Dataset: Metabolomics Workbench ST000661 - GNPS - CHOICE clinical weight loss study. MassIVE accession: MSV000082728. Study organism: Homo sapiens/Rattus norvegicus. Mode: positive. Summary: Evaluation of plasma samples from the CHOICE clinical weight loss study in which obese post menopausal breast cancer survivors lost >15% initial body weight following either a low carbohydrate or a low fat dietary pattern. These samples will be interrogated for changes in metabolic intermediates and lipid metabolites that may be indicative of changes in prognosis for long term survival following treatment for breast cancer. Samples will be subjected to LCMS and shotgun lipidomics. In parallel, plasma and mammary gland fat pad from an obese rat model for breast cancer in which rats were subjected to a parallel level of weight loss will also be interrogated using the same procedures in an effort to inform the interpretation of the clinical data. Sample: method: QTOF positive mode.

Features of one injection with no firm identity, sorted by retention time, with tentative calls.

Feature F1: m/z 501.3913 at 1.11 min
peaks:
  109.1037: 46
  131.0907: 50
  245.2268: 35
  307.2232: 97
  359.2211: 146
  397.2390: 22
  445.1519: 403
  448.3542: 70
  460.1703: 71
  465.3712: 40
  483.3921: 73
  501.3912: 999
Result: Ion formula probably C32H53O4+. This scan alone may not settle the call.

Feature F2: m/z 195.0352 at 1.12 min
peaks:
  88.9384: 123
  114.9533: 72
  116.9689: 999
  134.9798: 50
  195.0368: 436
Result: Reads as inorganic or metal-containing ion. Estimated probability 0.80.

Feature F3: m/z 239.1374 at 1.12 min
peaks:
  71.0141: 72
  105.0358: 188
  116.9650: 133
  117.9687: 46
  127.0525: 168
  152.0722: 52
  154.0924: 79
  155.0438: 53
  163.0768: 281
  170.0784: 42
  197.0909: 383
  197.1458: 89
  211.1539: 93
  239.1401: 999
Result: Neutral losses: C3H6 to 197.0909. By mass alone: 71.0141 C3H3O2+.
